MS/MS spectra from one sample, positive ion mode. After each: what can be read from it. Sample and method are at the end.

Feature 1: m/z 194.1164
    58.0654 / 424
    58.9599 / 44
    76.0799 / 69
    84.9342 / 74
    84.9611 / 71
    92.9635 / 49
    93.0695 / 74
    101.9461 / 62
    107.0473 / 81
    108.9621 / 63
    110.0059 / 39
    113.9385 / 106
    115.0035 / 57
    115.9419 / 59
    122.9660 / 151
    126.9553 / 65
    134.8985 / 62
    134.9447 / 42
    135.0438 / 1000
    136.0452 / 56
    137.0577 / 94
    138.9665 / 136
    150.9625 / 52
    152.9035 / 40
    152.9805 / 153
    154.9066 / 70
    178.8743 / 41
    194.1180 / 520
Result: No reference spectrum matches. Formula: undetermined. By mass alone: 93.0695 C7H9+, 58.0654 C3H8N+. It comes off at 21.0 min.

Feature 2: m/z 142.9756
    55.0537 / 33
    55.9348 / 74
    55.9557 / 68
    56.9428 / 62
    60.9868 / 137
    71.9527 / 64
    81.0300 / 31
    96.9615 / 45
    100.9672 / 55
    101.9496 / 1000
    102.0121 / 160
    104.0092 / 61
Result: Likely inorganic or metal-containing ion. (p = 0.80). It comes off at 21.9 min.

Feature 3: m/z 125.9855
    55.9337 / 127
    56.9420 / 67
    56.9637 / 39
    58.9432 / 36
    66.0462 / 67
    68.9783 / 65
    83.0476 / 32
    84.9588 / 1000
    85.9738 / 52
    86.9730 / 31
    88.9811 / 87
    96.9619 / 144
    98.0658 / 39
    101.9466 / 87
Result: Likely inorganic or metal-containing ion. (p = 0.80). It comes off at 22.6 min.

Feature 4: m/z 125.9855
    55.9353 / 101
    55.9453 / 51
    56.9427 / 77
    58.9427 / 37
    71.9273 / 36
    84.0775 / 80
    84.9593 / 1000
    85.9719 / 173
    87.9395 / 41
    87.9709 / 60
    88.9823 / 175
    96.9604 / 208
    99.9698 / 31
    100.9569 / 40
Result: Likely inorganic or metal-containing ion. (p = 0.80). It comes off at 22.0 min.

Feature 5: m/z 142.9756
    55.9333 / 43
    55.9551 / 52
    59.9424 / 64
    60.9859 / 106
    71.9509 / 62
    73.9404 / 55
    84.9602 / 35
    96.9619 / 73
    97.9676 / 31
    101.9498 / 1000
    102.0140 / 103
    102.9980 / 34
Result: Likely inorganic or metal-containing ion. (p = 0.80). It comes off at 20.3 min.

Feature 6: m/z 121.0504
    53.0383 / 92
    60.9882 / 66
    79.0526 / 30
    81.9336 / 116
    94.0409 / 190 [C4H4N3+ loss of HCN]
    95.0176 / 11
    95.0413 / 18
    104.9543 / 17
    106.0612 / 12
    121.0515 / 1000 [C5H5N4+ precursor]
Result: Tentative composition C5H5N4+. A better scan would help confirm this. (p = 0.66). It comes off at 22.8 min.
Structure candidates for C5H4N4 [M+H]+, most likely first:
Purine, c1ncc2nc[nH]c2n1 36%
1H-pyrrolo[2,3-d]imidazol-5-imine, N=C1C=c2[nH]cnc2=N1 7%
other 57%

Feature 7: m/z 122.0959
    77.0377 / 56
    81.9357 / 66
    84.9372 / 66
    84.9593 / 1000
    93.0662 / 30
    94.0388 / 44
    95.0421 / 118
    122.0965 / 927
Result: Tentative composition C8H12N+. It comes off at 20.2 min.

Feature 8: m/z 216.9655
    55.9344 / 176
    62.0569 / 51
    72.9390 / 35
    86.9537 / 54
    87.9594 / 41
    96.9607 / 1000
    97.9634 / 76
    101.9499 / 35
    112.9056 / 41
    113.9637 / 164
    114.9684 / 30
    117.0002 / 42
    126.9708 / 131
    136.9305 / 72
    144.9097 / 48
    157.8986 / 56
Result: Likely inorganic or metal-containing ion. (p = 0.80). It comes off at 19.8 min.

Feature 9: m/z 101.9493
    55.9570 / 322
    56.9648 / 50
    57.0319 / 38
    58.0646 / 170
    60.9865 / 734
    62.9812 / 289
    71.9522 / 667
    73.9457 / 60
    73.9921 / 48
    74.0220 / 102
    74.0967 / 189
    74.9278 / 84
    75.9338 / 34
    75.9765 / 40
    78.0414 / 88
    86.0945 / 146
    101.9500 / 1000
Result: Likely inorganic or metal-containing ion. (p = 0.80). It comes off at 19.0 min.

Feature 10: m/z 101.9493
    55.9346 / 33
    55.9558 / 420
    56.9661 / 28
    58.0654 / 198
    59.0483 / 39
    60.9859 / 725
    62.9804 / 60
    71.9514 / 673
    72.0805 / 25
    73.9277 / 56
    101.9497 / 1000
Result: Likely inorganic or metal-containing ion. (p = 0.80). It comes off at 21.6 min.

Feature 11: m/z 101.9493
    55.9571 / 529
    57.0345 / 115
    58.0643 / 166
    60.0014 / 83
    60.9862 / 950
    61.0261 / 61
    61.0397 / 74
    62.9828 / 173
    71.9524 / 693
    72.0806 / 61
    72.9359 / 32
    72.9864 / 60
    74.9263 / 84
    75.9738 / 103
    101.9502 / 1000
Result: Likely inorganic or metal-containing ion. (p = 0.80). It comes off at 22.1 min.

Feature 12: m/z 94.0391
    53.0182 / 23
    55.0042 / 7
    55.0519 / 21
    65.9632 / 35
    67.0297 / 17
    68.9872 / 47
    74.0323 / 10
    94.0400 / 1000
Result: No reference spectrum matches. Formula: undetermined. Neutral losses: HF to 74.0323. By mass alone: 67.0297 C3H3N2+. It comes off at 22.3 min.

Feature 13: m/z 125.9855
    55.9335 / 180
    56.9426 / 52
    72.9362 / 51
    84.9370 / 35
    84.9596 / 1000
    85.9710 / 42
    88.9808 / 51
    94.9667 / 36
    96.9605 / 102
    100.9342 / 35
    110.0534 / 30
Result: Likely inorganic or metal-containing ion. (p = 0.80). It comes off at 21.5 min.

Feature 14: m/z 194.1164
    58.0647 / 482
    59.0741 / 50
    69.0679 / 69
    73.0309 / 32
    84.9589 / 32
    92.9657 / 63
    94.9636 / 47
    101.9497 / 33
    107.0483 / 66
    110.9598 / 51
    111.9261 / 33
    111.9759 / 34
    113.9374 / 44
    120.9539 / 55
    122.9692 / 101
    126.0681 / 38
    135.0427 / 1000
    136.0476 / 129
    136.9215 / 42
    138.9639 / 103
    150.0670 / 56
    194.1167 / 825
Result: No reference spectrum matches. Formula: undetermined. Neutral losses: C3H9N to 135.0427. By mass alone: 58.0647 C3H8N+. It comes off at 22.6 min.

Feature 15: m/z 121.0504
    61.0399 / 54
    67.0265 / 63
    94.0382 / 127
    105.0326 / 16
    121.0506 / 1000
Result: Tentative composition C5H5N4+. A better scan would help confirm this. It comes off at 23.4 min.

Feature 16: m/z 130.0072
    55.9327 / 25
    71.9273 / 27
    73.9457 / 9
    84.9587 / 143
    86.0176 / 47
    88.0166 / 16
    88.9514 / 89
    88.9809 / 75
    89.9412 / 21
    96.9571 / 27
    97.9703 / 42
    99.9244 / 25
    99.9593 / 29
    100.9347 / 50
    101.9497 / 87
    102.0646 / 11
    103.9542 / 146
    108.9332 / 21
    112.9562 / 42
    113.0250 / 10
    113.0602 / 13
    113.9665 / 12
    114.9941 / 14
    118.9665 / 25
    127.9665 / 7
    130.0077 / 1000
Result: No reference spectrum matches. Formula: undetermined. Neutral losses: CO2 to 86.0176. It comes off at 22.0 min.

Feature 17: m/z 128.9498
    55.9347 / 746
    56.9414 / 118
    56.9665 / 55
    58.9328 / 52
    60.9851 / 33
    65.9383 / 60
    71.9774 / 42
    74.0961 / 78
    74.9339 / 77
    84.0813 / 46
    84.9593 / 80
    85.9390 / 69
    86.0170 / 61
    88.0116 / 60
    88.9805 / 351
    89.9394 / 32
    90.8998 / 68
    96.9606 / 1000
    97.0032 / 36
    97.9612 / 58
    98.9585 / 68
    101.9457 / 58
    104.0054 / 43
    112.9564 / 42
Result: Likely inorganic or metal-containing ion. (p = 0.80). It comes off at 19.1 min.

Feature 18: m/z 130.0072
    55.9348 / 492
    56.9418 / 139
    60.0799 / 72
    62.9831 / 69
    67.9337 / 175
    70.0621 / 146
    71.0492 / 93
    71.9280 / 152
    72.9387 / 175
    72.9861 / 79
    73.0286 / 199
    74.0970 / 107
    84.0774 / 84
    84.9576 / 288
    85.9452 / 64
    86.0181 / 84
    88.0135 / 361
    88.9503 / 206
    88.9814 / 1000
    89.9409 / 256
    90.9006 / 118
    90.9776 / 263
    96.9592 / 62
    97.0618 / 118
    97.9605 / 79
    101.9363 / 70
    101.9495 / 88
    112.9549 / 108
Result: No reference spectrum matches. Formula: undetermined. It comes off at 19.9 min.

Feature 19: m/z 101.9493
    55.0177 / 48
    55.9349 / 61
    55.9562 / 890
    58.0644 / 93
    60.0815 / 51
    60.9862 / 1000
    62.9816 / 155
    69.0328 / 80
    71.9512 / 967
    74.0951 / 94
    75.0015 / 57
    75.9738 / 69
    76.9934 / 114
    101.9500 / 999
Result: Likely inorganic or metal-containing ion. (p = 0.80). It comes off at 20.5 min.

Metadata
Species named by the depositors: Homo sapiens
Mass spectrometer: 6545 Q-TOF LC/MS
Data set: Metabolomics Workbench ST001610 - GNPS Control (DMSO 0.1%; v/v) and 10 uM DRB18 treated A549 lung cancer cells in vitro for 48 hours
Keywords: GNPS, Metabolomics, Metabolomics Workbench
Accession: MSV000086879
